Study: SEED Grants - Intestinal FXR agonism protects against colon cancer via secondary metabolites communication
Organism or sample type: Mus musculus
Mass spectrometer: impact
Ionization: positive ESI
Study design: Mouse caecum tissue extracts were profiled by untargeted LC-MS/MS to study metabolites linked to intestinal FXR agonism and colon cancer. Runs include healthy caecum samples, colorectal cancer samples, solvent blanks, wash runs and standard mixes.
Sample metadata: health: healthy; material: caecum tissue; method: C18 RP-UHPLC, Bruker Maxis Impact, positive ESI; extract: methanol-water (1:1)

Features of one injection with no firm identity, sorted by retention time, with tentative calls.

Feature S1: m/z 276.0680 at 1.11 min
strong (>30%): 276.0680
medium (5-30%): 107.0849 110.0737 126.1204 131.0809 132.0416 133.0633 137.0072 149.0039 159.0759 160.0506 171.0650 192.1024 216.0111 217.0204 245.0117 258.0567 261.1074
Best ion formula, uncertain: C14H14NO3S+. This scan alone may not settle the call.

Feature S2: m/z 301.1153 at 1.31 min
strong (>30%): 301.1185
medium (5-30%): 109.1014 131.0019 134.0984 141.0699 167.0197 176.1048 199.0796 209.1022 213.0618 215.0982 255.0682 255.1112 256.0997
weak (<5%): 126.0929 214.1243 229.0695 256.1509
Small ions: 141.0699 C11H9+, 109.1014 C8H13+.

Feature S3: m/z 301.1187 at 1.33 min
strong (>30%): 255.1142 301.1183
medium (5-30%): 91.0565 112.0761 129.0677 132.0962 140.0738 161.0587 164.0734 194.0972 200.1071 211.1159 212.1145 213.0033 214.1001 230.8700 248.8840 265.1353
Best ion formula, uncertain: C16H17N2O4+. This scan alone may not settle the call.

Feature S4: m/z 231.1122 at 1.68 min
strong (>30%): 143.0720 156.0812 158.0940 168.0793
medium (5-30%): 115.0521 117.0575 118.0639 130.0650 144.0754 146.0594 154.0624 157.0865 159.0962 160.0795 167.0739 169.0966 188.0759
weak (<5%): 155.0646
The ion is C13H15N2O2+. This scan alone may not settle the call.

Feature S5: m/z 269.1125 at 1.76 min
strong (>30%): 134.0950 178.0855 [C10H12NO2+ loss of C2H5NO3] 205.0959 [C11H13N2O2+ loss of CH2O2 + H2O]
medium (5-30%): 93.0575 106.0663 119.0701 [C5H11O3+] 132.0820 133.0889 134.1207 135.1019 136.0765 150.0541 [C8H8NO2+] 160.0746 [C10H10NO+] 161.1047 173.0337 [C9H5N2O2+ loss of C3H12O3] 179.0936 [C10H13NO2+•] 206.0983
weak (<5%): 167.0205
Likely formula C12H16N2O5 ([M+H]+, ion C12H17N2O5+). Likely class: Carboxylic acids and derivatives.
Candidates for C12H16N2O5 [M+H]+, with the chance of each: 19% NC(CCCCn1c(C=O)ccc1C(=O)O)C(=O)O (in silico); 81% other

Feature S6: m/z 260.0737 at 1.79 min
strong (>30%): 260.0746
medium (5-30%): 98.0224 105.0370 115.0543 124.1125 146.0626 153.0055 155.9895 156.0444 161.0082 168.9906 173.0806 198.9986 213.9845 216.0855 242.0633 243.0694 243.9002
The ion is C14H14NO2S+. This scan alone may not settle the call.

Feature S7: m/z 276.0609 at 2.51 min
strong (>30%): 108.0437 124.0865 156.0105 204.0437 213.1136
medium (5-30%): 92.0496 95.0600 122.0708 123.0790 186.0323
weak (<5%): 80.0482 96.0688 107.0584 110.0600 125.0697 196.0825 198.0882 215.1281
Best ion formula, uncertain: C12H10N3O5+. This scan alone may not settle the call.

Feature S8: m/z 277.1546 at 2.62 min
strong (>30%): 107.0490 [C7H7O+] 136.0749 [C8H10NO+]
medium (5-30%): 91.0576 93.0769 114.0889 119.0508 120.0792 121.0638 [C8H9O+] 124.0858 137.0783 160.0745 [C10H10NO+] 171.1133 [C8H15N2O2+] 204.0425 204.1390 205.1384
weak (<5%): 108.0489 131.1108 161.0841
Tentatively Cyclo(Tyr-Leu), CC(C)CC1NC(=O)C(Cc2ccc(O)cc2)NC1=O or a related isomer (C15H20N2O3, [M+H]+). This scan alone may not settle the call.
Candidates for C15H20N2O3 [M+H]+, with the chance of each: 45% Cyclo(Tyr-Leu), CC(C)CC1NC(=O)C(Cc2ccc(O)cc2)NC1=O; 8% CCC(C)C1NC(=O)C(Cc2ccc(O)cc2)NC1=O; 47% other

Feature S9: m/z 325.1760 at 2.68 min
strong (>30%): 207.1118 [C11H15N2O2+] 225.1239 [C11H17N2O3+] 325.1750 [C16H25N2O5+ precursor]
medium (5-30%): 125.0704 [C6H9N2O+] 126.0559 307.1663
weak (<5%): 101.0600 [C5H9O2+] 137.0733 163.0863 [C9H11N2O+] 172.0789 184.0724 189.1056 208.1184 [C8H18NO5+] 216.1393 226.1262 227.1266 233.1016 238.1329
Likely formula C16H24N2O5 ([M+H]+, ion C16H25N2O5+). This scan alone may not settle the call.

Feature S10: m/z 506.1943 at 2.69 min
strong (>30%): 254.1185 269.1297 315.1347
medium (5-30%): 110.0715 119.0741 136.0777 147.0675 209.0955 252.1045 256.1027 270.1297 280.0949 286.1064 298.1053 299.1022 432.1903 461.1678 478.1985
Likely formula C27H27N3O7 ([M+H]+, ion C27H28N3O7+).

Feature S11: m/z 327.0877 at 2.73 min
strong (>30%): 182.0501 [C6H8N5S+] 208.0284 [C7H6N5OS+]
medium (5-30%): 103.0565 [C5H11S+] 121.0375 134.0466 [C5H4N5+] 140.0321 152.0548 152.1068 165.0240 [C8H7NOS+•] 183.0538 184.0509 192.0840 195.0109 203.0353 209.0297 229.1104
weak (<5%): 189.0283 [C9H5N2O3+] 191.0824
Likely formula C11H14N6O4S ([M+H]+, ion C11H15N6O4S+).
Candidates for C11H14N6O4S [M+H]+, with the chance of each: 50% CSc1nc(NC(=O)NC(C(=O)O)C(C)O)c2[nH]cnc2n1; 50% other

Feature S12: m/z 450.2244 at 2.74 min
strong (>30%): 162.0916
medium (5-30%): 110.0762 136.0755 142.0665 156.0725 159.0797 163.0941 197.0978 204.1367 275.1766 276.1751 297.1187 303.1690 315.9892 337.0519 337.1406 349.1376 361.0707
Small ions: 136.0755 C8H10NO+. Possible markers: 136.0755 (tyrosine immonium).

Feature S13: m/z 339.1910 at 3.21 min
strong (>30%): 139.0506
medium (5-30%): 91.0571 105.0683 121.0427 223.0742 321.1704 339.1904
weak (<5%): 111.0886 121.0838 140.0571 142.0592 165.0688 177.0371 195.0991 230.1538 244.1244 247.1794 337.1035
Small ions: 139.0506 C6H7N2O2+. Tentative formulas, best first: C17H27N2O5+, score 0.13.

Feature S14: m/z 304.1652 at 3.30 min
strong (>30%): 130.0647 [C9H8N+] 132.0791 144.0806 [C10H10N+] 159.0908 [C10H11N2+]
medium (5-30%): 115.0572 117.0562 131.0091 133.0834 138.0907 [C8H12NO+] 142.0653 [C10H8N+] 142.0902 145.0614 [C5H9N2O3+] 145.0864 160.0889 165.1279 [C11H17O+] 170.0589 [C11H8NO+] 188.0313 287.1310
Likely formula C16H21N3O3 ([M+H]+, ion C16H22N3O3+). This scan alone may not settle the call.
Candidates for C16H21N3O3 [M+H]+, with the chance of each: 27% tryptophylvaline, CC(C)C(NC(=O)C(N)Cc1c[nH]c2ccccc12)C(=O)O; 3% COC(=O)C(C)(C)NC(=O)C(N)Cc1c[nH]c2ccccc12 (in silico); 3% Val-trp, CC(C)C(N)C(=O)NC(Cc1c[nH]c2ccccc12)C(=O)O; 67% other

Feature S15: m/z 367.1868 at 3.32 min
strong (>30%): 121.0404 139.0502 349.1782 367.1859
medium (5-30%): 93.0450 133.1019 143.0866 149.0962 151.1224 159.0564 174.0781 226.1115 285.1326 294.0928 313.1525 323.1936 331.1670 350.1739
Small ions: 151.1224 C9H15N2+, 149.0962 C10H13O+, 139.0502 C6H7N2O2+, 93.0450 C5H5N2+.

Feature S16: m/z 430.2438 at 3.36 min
strong (>30%): 159.0657 [C7H11O4+] 216.1229 [C10H18NO4+]
medium (5-30%): 102.0912 [C5H12NO+] 115.0387 [C5H7O3+] 123.1153 160.0690 217.1269 242.1404 430.2429 [C21H36NO8+ precursor]
weak (<5%): 81.0715 84.0844 87.0444 95.0830 99.0453 144.0653 176.0906 [C7H14NO4+] 218.1286 249.0808
Tentatively COC(=O)CCC(=O)OCCN1C(C)(C)CC(OC(=O)CCC(=O)OC)CC1(C)C (C21H35NO8, [M+H]+). This scan alone may not settle the call.
Candidates for C21H35NO8 [M+H]+, with the chance of each: 62% COC(=O)CCC(=O)OCCN1C(C)(C)CC(OC(=O)CCC(=O)OC)CC1(C)C; 38% other

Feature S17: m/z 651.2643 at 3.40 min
strong (>30%): 303.1349 321.1443 [C16H21N2O5+]
medium (5-30%): 130.0879 140.0708 [C7H10NO2+] 148.0762 [C9H10NO+] 261.1230 [C14H17N2O3+] 304.1380 322.1461 589.2653 [C32H37N4O7+ loss of CH2O3]
weak (<5%): 136.0768 156.0749 236.1126 273.1201 274.1317 302.1269 468.5503 492.1758 622.0338
Best ion formula, uncertain: C33H39N4O10+.

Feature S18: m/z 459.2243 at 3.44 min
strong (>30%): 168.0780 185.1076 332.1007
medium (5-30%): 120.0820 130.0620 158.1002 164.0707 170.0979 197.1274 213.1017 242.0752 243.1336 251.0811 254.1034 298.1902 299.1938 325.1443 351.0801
Not annotated.

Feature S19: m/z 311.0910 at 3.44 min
strong (>30%): 247.0748 [C17H11O2+ loss of CH2O2 + H2O] 248.0779
medium (5-30%): 107.0484 [C7H7O+] 117.0674 145.0554 194.0759 205.0636 [C15H9O+] 209.0985 211.0750 [C14H11O2+] 219.0809 [C16H11O+ loss of C2H4O4] 221.0926 222.1022 231.0811 237.0933 239.0947 265.0828 275.0709 293.0780
Likely formula C18H14O5 ([M+H]+, ion C18H15O5+).

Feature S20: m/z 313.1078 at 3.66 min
strong (>30%): 225.0918 249.0904 [C17H13O2+ loss of CH2O2 + H2O] 267.1010 [C17H15O3+ loss of CH2O2] 277.0877
medium (5-30%): 107.0495 [C7H7O+] 149.0596 [C9H9O2+] 179.0880 207.0780 210.0688 221.0951 [C16H13O+ loss of C2H4O4] 226.0924 231.0746 250.0979 [C17H14O2+•] 253.0846 [C16H13O3+ loss of C2H4O2] 260.0811 268.1081 [C17H16O3+•] 271.0970 [C16H15O4+ loss of C2H2O] 295.0980
Best ion formula, uncertain: C18H17O5+. This scan alone may not settle the call.

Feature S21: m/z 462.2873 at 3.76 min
strong (>30%): 104.0529 [C4H10NS+] 133.0321 [C5H9O2S+] 150.0580 [C5H12NO2S+] 183.1018 [C10H15O3+]
medium (5-30%): 85.0451 95.0856 [C7H11+] 97.0712 99.0818 105.0576 134.0313 134.1001 [C6H16NS+] 151.0600 185.0941 189.1078 293.2102 [C18H29O3+] 294.2136 376.1313 390.2237
Best ion formula, uncertain: C23H44NO6S+. This scan alone may not settle the call.

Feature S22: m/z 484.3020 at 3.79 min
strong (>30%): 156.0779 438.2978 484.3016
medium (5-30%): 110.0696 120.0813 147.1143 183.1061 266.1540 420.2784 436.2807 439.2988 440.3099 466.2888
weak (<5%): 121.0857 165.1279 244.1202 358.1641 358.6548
No annotation.

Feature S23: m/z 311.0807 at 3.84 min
strong (>30%): 108.0441 [C6H6NO+] 156.0766 [C6H10N3O2+ from *Nc1cc(OC)nc(OC)n1]
medium (5-30%): 92.0493 [C6H6N+ from *c1ccc(N)cc1] 141.0531 154.0609 [C6H8N3O2+ from *Nc1cc(OC)nc(OC)n1] 155.0687 156.0111 [C6H6NO2S+ from *S(=O)(=O)c1ccc(N)cc1] 157.0801 173.0574 [C9H7N3O+•] 218.0238 230.0798 245.1026 [C12H13N4O2+ loss of H2O2S] 311.0805 [C12H15N4O4S+ precursor]
weak (<5%): 109.0477 127.0510 157.0147 157.0470 231.0842
[M+H]+ of C12H14N4O4S, probably Sulfadimethoxine, COc1cc(NS(=O)(=O)c2ccc(N)cc2)nc(OC)n1. Likely class: Benzene and substituted derivatives.
Candidates for C12H14N4O4S [M+H]+, with the chance of each: 78% Sulfadimethoxine, COc1cc(NS(=O)(=O)c2ccc(N)cc2)nc(OC)n1; 9% sulphamoprine, COc1cc(OC)nc(NS(=O)(=O)c2ccc(N)cc2)n1; 5% Sulfadoxine, COc1ncnc(NS(=O)(=O)c2ccc(N)cc2)c1OC; 8% other

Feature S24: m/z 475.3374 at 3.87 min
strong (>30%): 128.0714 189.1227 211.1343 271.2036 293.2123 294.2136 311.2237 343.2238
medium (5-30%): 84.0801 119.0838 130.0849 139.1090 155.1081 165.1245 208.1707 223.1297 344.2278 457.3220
Small ions: 84.0801 C5H10N+. Possible markers: 84.0801 (lysine or pipecolate immonium).

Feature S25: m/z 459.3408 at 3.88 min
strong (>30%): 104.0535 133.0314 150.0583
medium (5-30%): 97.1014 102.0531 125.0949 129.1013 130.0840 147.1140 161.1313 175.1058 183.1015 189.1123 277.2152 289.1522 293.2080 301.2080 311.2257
Best ion formula, uncertain: C24H47N2O6+. This scan alone may not settle the call. Much of the strong signal is not assigned to this ion.
